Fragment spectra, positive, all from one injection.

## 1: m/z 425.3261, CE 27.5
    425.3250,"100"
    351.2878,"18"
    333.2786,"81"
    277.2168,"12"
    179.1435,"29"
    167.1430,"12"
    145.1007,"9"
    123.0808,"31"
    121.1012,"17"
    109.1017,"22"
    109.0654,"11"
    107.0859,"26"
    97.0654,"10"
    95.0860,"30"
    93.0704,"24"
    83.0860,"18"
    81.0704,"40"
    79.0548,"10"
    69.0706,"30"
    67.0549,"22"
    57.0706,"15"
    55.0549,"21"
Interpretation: C25H45O5+; most likely C25H44O5 as [M+H]+. No structure assigned. Class: Fatty Acyls.
Chance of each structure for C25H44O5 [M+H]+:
  CCCCCc1oc(CCCCCCCCCCC(=O)OCC(O)CO)c(C)c1C (in silico): 8%
  CCCCCc1oc(CCCCCCCCCCC(=O)OC(CO)CO)c(C)c1C (in silico): 3%
  other: 89%

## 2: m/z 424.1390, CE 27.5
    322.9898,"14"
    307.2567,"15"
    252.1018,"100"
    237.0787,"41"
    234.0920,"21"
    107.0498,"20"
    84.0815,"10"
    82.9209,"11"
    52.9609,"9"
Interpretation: Low-mass fragments fit 107.0498 C7H7O+, 84.0815 C5H10N+. Formula candidates: C23H22NO7+ (score 0.85, explains 67%). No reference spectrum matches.

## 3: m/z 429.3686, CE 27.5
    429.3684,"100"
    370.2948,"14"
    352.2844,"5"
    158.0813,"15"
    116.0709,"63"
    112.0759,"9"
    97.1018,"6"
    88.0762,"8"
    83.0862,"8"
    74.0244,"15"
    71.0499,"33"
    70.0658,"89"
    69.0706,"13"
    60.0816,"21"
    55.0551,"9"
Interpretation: Ion formula probably C24H49N2O4+. Class: Carboxylic acids and derivatives.

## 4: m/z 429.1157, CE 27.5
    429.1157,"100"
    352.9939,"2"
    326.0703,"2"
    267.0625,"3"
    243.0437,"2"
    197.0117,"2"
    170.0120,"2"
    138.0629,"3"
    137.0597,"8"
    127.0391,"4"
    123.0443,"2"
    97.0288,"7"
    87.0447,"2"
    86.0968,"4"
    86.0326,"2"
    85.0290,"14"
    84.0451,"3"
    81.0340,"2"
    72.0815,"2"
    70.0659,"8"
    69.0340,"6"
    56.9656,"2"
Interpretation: Losses from the precursor: C6H10O5 to 267.0625. Low-mass fragments fit 127.0391 C6H7O3+, 97.0288 C5H5O2+, 86.0968 C5H12N+, 85.0290 C4H5O2+, 69.0340 C4H5O+. Commonly read as 86.0968 (leucine or isoleucine immonium), though other structures fit. No confident formula. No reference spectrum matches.

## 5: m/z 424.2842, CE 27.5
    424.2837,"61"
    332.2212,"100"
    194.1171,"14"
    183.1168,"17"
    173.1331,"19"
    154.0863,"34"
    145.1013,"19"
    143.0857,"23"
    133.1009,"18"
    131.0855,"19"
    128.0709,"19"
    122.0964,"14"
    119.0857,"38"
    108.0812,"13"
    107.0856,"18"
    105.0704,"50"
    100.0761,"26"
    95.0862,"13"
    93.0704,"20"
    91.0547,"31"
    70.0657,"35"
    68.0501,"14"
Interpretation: Ion formula C27H38NO3+; adduct and structure open.

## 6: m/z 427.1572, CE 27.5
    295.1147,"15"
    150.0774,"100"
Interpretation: Losses from the precursor: C5H8O4 to 295.1147. Tentatively CC(O)C(NC(=O)N(C)c1ncnc2c1ncn2C1OC(CO)C(O)C1O)C(=O)O (C16H22N6O8, [M+H]+). Class: Purine nucleosides.
Chance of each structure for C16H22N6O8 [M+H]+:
  CC(O)C(NC(=O)N(C)c1ncnc2c1ncn2C1OC(CO)C(O)C1O)C(=O)O: 51%
  other: 49%

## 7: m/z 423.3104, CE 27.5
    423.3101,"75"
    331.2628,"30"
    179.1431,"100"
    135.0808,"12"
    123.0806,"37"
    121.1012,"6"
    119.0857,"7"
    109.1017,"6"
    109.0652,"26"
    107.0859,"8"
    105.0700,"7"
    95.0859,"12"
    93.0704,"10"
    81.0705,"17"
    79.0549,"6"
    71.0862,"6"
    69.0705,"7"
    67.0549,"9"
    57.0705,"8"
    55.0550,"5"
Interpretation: C25H43O5+; most likely C25H42O5 as [M+H]+. No structure assigned.
Chance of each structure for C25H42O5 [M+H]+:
  CCCCCc1oc(C=CCCCCCCCCC(=O)OCC(O)CO)c(C)c1C (in silico): 16%
  other: 84%

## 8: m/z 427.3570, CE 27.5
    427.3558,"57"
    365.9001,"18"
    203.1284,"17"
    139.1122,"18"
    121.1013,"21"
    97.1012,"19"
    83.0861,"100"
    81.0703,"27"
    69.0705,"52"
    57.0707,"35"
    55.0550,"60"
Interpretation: C29H47O2+; most likely C29H46O2 as [M+H]+. No structure assigned. Class: Steroids and steroid derivatives.
Chance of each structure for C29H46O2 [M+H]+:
  7-Oxostigmasterol, CCC(C=CC(C)C1CCC2C3C(=O)C=C4CC(O)CCC4(C)C3CCC12C)C(C)C: 23%
  6-Hydroxystigmasta-4,22-dien-3-one, CCC(C=CC(C)C1CCC2C3CC(O)C4=CC(=O)CCC4(C)C3CCC12C)C(C)C: 17%
  CCC(C=CC(C)C1CCC2C3CC(=O)C4CC5OC5CC4(C)C3CCC12C)C(C)C: 13%
  CCC(C=CC(C)C1CCC2C3CC=C4CC(O)CC(=O)C4(C)C3CCC12C)C(C)C: 8%
  other: 39%

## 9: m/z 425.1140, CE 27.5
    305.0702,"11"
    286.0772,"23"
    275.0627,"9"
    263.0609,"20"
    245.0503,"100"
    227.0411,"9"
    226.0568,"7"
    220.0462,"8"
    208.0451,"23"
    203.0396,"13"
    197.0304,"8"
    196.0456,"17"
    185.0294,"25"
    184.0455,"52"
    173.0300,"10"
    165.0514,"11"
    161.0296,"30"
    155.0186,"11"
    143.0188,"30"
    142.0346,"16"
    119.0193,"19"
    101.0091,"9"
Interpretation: Losses from the precursor: C6H10O5 to 263.0609, C6H12O6 to 245.0503. No confident formula. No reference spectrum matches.

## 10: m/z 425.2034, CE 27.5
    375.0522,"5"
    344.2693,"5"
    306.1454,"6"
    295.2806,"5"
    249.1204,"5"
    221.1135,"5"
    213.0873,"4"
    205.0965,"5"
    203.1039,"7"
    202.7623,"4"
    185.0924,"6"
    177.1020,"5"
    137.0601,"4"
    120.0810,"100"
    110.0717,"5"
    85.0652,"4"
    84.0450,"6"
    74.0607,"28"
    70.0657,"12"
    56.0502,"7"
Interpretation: Low-mass fragments fit 120.0810 C8H10N+, 84.0450 C4H6NO+, 74.0607 C3H8NO+, 70.0657 C4H8N+. Commonly read as 120.0810 (phenylalanine immonium), though other structures fit. No confident formula. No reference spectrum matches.

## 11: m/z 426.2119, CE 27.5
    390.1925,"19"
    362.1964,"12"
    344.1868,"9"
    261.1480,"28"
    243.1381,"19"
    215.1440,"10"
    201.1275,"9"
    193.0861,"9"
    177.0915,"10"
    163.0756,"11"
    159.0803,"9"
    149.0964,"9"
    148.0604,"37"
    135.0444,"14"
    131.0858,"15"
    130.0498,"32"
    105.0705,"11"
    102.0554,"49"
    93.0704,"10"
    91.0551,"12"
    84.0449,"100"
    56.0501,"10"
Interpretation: Losses from the precursor: 2 H2O to 390.1925, CH2O2 + H2O to 362.1964. C21H32NO8+; most likely C21H31NO8 as [M+H]+. No structure assigned.

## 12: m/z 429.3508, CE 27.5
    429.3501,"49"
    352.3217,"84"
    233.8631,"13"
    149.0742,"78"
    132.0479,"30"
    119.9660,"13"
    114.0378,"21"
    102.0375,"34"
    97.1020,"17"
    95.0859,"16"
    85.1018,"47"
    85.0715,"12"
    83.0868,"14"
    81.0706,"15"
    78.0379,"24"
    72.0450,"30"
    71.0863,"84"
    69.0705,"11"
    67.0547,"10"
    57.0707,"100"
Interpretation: Low-mass fragments fit 95.0859 C7H11+, 85.1018 C6H13+, 81.0706 C6H9+, 72.0450 C3H6NO+, 69.0705 C5H9+. No confident formula. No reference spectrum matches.

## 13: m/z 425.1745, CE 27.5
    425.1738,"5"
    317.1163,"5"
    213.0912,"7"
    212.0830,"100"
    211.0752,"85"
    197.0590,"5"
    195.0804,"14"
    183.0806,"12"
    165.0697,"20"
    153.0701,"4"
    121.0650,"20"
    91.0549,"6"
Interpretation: C28H25O4+; most likely C28H24O4 as [M+H]+. No structure assigned.

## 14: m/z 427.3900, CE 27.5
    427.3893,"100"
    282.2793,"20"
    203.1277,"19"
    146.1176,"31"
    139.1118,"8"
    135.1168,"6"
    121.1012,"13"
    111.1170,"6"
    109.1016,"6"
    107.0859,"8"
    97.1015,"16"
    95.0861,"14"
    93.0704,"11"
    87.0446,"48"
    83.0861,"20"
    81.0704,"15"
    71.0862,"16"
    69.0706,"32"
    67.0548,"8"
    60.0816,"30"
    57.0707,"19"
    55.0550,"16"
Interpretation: Low-mass fragments fit 146.1176 C7H16NO2+, 97.1015 C7H13+, 87.0446 C4H7O2+, 83.0861 C6H11+, 71.0862 C5H11+. No confident formula. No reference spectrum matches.

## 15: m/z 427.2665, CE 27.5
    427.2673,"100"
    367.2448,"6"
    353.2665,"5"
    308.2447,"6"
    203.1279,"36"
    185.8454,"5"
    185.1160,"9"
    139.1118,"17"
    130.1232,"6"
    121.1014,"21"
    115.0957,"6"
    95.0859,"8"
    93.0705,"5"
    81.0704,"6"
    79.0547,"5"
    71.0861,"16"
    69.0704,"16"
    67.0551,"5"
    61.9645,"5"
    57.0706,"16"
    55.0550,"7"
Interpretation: Losses from the precursor: C2H2O3 to 353.2665. Low-mass fragments fit 139.1118 C9H15O+, 121.1014 C9H13+, 95.0859 C7H11+, 71.0861 C5H11+, 69.0704 C5H9+. No confident formula. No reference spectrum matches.

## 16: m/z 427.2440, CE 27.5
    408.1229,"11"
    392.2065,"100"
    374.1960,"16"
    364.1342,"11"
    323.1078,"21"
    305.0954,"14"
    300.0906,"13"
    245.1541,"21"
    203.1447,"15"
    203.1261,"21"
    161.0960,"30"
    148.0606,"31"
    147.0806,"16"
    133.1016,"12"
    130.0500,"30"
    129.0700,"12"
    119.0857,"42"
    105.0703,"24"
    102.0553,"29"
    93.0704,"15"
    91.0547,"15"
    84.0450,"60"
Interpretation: Ion formula probably C21H35N2O7+.

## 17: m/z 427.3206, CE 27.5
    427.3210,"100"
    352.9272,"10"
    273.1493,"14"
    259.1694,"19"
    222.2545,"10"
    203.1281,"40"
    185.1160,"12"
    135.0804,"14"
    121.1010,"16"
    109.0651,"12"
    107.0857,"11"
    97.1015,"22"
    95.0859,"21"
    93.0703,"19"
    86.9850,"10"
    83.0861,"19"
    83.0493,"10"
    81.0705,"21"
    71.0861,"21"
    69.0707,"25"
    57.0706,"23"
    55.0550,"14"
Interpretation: Ion formula probably C28H43O3+.

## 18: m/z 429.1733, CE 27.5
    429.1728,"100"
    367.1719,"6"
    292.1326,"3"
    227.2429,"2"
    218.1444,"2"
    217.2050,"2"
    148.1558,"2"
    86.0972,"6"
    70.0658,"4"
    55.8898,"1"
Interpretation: Low-mass fragments fit 148.1558 C5H18N5+, 86.0972 C5H12N+, 70.0658 C4H8N+. Commonly read as 86.0972 (leucine or isoleucine immonium), 70.0658 (proline immonium), though other structures fit. No confident formula. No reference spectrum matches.

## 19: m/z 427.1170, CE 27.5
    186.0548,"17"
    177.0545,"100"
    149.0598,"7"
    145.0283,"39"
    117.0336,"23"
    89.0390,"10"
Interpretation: Ion formula probably C18H23N2O8S+.

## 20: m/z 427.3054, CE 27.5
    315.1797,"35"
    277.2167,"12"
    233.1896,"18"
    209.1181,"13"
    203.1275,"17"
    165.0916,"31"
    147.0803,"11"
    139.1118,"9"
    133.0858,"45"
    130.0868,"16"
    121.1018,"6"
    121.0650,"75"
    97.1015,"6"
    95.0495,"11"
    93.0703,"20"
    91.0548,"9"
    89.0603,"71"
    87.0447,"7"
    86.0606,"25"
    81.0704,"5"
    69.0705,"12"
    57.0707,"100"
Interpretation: Tentatively CC(C)(C)CC(C)(C)c1ccc(OCCOCCOCCOCCOCCO)cc1 (C24H42O6, [M+H]+). Class: Benzene and substituted derivatives.
Chance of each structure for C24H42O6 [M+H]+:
  CC(C)(C)CC(C)(C)c1ccc(OCCOCCOCCOCCOCCO)cc1: 66%
  other: 34%

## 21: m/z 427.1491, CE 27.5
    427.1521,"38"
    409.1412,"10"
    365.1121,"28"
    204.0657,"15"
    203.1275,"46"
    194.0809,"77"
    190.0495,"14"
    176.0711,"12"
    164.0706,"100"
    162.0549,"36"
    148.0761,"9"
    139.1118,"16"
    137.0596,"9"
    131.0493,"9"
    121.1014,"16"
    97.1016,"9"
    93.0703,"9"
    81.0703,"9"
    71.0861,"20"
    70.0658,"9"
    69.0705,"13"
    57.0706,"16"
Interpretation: Low-mass fragments fit 139.1118 C9H15O+, 121.1014 C9H13+, 97.1016 C7H13+, 71.0861 C5H11+, 69.0705 C5H9+. No confident formula. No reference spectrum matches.

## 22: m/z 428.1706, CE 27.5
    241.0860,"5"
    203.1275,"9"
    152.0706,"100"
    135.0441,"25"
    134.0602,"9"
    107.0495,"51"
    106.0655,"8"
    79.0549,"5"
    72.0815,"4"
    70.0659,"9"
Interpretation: Ion formula probably C23H26NO7+.

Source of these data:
Source given for the study: Marchantia polymorpha
Mass spectrometer: Q Exactive
Dataset: Reference metabolome of Marchantia polymorpha, several tissues, redundant spectra removed
